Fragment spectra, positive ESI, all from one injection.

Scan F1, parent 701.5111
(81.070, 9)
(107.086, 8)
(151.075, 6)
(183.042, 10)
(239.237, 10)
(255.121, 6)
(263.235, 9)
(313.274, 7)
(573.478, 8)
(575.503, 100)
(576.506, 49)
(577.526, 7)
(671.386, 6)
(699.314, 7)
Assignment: Tentatively CCCCCCC=CCC=CCCCCCCCC(=O)OC(COC(=O)CCCCCCCCCCCCCC)COP(=O)(O)OCC or a related isomer (C39H73O8P, [M+H]+). Likely class: Glycerophospholipids. (p = 0.52). Eluted at 13.1 min.
Ranked candidates for C39H73O8P [M+H]+: 1-palmitoyl-2-linoleoyl-glycero-3-phosphoethanol, CCCCCC=CCC=CCCCCCCCC(=O)OC(COC(=O)CCCCCCCCCCCCCCC)COP(=O)(O)OCC 0.30; CCCCCC=CCC=CCCCCCCCC(=O)OCC(COP(=O)(O)OCC)OC(=O)CCCCCCCCCCCCCCC 0.08; CCCCCC=CCC=CCCCCCCCC(=O)OC(COC(=O)C(C)CCCCCCCCCCCCC)COP(=O)(O)OCC 0.06; CCCCCCC=CCC=CCCCCCCCC(=O)OC(COC(=O)CCCCCCCCCCCCCC)COP(=O)(O)OCC 0.04; other 0.52
Fragment ions: 81.070 C6H9+; 151.075 C9H11O2+; 183.042 C5H12O5P+; 239.237 C16H31O+; 313.274 C19H37O3+; 575.503 C37H67O4+

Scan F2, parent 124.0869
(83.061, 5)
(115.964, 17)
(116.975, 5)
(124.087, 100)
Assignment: Composition C6H10N3+; not identified further. This scan alone may not settle the call. Eluted at 13.2 min.

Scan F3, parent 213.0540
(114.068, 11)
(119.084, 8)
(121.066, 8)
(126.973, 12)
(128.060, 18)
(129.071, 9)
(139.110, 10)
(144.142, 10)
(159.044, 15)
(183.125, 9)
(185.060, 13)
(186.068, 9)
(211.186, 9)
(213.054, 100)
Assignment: Tentative composition C13H9O3+. This scan alone may not settle the call. Eluted at 12.8 min.

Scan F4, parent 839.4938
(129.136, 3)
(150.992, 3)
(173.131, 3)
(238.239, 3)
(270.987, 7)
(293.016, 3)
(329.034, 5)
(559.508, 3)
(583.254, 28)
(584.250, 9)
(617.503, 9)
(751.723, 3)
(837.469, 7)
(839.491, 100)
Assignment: Tentative composition C46H72NaO12+. This scan alone may not settle the call. Eluted at 13.0 min.

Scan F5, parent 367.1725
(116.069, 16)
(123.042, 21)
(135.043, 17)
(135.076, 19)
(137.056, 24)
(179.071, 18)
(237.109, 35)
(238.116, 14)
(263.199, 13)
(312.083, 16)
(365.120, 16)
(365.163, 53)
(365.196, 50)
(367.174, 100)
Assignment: Tentative composition C17H28NaO7+. This spectrum alone may not be enough to confirm it. Eluted at 12.9 min.

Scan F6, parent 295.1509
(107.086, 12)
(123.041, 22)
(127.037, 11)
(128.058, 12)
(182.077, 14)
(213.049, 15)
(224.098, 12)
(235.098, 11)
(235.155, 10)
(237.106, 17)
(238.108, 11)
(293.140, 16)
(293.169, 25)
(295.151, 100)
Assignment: Tentative composition C14H24NaO5+. This scan alone may not settle the call. Eluted at 12.7 min.

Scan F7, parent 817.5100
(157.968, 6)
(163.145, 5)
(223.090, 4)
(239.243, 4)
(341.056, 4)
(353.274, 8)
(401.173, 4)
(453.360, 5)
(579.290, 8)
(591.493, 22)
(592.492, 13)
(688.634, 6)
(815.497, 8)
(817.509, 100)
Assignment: Tentative composition C46H73O12+. Another ion of the same compound would help confirm this. Eluted at 12.9 min.

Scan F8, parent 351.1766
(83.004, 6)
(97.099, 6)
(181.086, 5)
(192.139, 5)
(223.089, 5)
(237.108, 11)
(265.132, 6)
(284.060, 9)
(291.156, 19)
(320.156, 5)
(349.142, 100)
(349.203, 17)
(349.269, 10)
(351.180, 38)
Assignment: Tentative composition C17H28NaO6+. This scan alone may not settle the call. Much of the strong signal is not assigned to this ion. Eluted at 13.1 min.

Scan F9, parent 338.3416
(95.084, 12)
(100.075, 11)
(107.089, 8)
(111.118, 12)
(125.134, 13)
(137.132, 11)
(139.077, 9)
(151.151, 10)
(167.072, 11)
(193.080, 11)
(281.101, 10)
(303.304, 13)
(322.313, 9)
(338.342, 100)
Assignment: Tentative composition C22H44NO+. Eluted at 12.9 min.

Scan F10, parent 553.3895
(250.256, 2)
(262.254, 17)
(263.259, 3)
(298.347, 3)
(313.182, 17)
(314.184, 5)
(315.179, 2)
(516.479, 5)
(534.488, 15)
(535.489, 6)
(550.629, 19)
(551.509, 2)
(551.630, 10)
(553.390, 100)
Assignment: Composition C30H58NaO5S+; not identified further. Another ion of the same compound would help confirm this. Eluted at 12.5 min.

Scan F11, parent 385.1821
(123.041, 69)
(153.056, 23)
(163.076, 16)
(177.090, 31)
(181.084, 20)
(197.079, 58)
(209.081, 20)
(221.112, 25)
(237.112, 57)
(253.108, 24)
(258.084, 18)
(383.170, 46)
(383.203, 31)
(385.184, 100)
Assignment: Unassigned. Eluted at 13.2 min.

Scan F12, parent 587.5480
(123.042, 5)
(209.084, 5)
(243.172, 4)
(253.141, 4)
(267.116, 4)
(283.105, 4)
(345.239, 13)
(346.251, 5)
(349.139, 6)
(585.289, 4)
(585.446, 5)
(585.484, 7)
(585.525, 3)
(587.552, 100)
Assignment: Unassigned. Eluted at 12.7 min.

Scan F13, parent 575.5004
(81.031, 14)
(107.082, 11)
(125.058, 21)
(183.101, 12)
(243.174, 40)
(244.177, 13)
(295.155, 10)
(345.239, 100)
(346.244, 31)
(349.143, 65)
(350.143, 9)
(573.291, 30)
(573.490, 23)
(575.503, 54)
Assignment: Tentative composition C37H67O4+. This scan alone may not settle the call. Much of the strong signal is not assigned to this ion. Eluted at 12.5 min.

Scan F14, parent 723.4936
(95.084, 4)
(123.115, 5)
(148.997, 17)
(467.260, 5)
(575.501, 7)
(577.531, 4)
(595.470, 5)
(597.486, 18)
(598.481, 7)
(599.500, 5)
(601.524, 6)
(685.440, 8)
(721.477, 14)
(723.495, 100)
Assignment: Ion C39H73NaO8P+, likely [M+Na]+ of C39H73O8P; structure open. Likely class: Glycerophospholipids. (p = 0.71). Eluted at 12.9 min.
Ranked candidates for C39H73O8P [M+Na]+: 1-palmitoyl-2-linoleoyl-glycero-3-phosphoethanol, CCCCCC=CCC=CCCCCCCCC(=O)OC(COC(=O)CCCCCCCCCCCCCCC)COP(=O)(O)OCC 0.07; CCCCCC=CCC=CCCCCCCCCCC(=O)OC(COC(=O)CCCCCCCCCCCCC)COP(=O)(O)OCC 0.05; CCCCCC=CCC=CCCCCCCCCCCCC(=O)OC(COC(=O)CCCCCCCCCCC)COP(=O)(O)OCC 0.05; CCCCCCC=CCC=CCCCCCCCC(=O)OC(COC(=O)CCCCCCCCCCCCCC)COP(=O)(O)OCC 0.04; CCCCCCC=CCC=CCCCCCCCCCC(=O)OC(COC(=O)CCCCCCCCCCCC)COP(=O)(O)OCC 0.04; other 0.75
Fragment ions: 148.997 C2H7NaO4P+; 599.500 C37H68NaO4+; 723.495 C39H73NaO8P+ (precursor)

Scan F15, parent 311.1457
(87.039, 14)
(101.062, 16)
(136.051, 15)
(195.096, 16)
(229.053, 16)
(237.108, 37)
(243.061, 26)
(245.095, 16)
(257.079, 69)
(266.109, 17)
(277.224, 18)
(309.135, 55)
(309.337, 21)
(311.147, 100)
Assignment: Tentative composition C14H24NaO6+. This scan alone may not settle the call. Much of the strong signal is not assigned to this ion. Eluted at 12.9 min.

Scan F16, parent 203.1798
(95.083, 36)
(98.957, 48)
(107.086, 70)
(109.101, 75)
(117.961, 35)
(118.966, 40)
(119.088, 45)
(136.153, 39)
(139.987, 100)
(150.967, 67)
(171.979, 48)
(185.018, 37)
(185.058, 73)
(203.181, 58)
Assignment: Fragments with one fitting formula: 109.101 C8H13+. Eluted at 12.6 min.

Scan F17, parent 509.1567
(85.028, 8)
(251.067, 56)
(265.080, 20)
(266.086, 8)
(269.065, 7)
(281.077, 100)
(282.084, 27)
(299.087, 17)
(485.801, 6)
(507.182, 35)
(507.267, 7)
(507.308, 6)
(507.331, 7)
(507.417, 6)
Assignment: Reads as metal adduct ion. (p = 0.55). Eluted at 12.6 min.

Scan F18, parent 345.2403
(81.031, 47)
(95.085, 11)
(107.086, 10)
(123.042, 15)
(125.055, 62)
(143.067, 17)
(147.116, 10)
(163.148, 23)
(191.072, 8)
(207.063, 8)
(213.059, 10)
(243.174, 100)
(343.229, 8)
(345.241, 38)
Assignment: Tentative composition C20H34NaO3+. (p = 0.61). Eluted at 12.9 min.
Fragment ions: 81.031 C3H6NaO+; 95.085 C7H11+; 107.086 C8H11+; 123.042 C5H8NaO2+; 143.067 C5H12NaO3+; 147.116 C11H15+; 163.148 C12H19+; 243.174 C17H23O+; 345.241 C20H34NaO3+ (precursor)

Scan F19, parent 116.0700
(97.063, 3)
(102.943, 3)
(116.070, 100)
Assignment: Tentative composition C5H10NO2+. Eluted at 12.5 min.

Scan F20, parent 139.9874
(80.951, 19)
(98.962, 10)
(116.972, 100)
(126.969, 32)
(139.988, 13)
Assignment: Reads as inorganic or metal-containing ion. (p = 0.80). Eluted at 13.0 min.

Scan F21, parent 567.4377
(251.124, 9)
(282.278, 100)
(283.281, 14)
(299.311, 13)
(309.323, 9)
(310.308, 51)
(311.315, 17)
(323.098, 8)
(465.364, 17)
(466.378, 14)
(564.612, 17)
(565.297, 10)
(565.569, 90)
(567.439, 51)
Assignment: Tentative composition C35H60NaO4+. This scan alone may not settle the call. Much of the strong signal is not assigned to this ion. Eluted at 12.7 min.

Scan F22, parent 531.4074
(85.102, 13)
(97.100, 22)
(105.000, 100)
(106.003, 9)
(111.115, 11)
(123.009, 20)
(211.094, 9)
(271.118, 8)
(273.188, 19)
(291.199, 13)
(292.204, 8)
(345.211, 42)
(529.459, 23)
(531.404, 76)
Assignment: [M+H]+ of C30H58O5S; probably CCCCCCCCCCCCOC(=O)CCSCCC(=O)OCCCCCCC(O)CCCCC or a near isomer. Likely class: Carboxylic acids and derivatives. (p = 0.75). Eluted at 12.5 min.
Ranked candidates for C30H58O5S [M+H]+: CCCCCCCCCCCCOC(=O)CCSCCC(=O)OCCCCCCC(O)CCCCC 0.14; Didodecyl 3,3'-sulphinylbispropionate, CCCCCCCCCCCCOC(=O)CC[S+]([O-])CCC(=O)OCCCCCCCCCCCC 0.14; other 0.72
Fragment ions: 85.102 C6H13+; 97.100 C7H13+; 105.000 C3H5O2S+; 273.188 C15H29O2S+; 291.199 C15H31O3S+; 531.404 C30H59O5S+ (precursor)

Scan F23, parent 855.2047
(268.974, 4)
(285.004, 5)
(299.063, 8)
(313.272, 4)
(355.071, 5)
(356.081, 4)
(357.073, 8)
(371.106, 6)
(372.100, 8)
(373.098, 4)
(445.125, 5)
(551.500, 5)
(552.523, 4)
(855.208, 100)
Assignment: Reads as siloxane background ion. This scan alone may not settle the call. (p = 0.93). Eluted at 13.1 min.

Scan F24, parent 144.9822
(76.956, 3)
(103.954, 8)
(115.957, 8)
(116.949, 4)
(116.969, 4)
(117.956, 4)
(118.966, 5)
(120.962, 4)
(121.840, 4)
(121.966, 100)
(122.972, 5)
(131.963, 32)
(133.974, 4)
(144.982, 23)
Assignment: Reads as inorganic or metal-containing ion. (p = 0.80). Eluted at 12.9 min.

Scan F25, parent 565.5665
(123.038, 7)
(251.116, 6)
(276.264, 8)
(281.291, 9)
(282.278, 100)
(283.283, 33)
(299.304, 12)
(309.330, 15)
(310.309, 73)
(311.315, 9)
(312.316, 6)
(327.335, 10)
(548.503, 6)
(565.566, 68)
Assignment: Tentative composition C36H73N2O2+. (p = 0.83). Eluted at 12.7 min.
Ranked candidates for C36H72N2O2 [M+H]+: N-[2-(hexadecanoylamino)ethyl]octadecanamide, CCCCCCCCCCCCCCCCCC(=O)NCCNC(=O)CCCCCCCCCCCCCCC 0.19; N-[4-(hexadecanoylamino)butyl]hexadecanamide, CCCCCCCCCCCCCCCC(=O)NCCCCNC(=O)CCCCCCCCCCCCCCC 0.08; other 0.73
Fragment ions: 282.278 C18H36NO+; 299.304 C18H39N2O+; 310.309 C20H40NO+; 327.335 C20H43N2O+; 565.566 C36H73N2O2+ (precursor)

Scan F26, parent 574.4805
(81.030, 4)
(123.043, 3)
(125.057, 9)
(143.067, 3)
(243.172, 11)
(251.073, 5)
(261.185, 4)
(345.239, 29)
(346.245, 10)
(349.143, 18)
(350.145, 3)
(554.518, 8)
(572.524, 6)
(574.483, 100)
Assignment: Tentative composition C36H64NO4+. This scan alone may not settle the call. Eluted at 12.5 min.

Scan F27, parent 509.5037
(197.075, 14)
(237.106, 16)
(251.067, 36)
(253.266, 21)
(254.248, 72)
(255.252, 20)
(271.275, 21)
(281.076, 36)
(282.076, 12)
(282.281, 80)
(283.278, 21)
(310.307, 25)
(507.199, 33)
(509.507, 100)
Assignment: No annotation. Eluted at 13.2 min.

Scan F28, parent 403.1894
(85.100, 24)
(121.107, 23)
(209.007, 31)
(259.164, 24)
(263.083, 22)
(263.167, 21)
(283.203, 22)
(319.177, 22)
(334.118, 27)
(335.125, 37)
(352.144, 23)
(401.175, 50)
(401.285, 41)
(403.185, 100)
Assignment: Tentative composition C24H28NaO4+. This scan alone may not settle the call. Much of the strong signal is not assigned to this ion. Eluted at 12.8 min.

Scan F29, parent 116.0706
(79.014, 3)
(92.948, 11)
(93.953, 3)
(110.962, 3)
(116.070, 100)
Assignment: Tentative composition C5H10NO2+. Eluted at 13.1 min.

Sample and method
Organism: Citrus sinensis
Mass spectrometer: maXis 4G
Preparation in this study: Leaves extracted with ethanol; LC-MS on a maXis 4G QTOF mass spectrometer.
Method: maXis 4G LC-MS
Extract: ethanol
Material: leaf
Title: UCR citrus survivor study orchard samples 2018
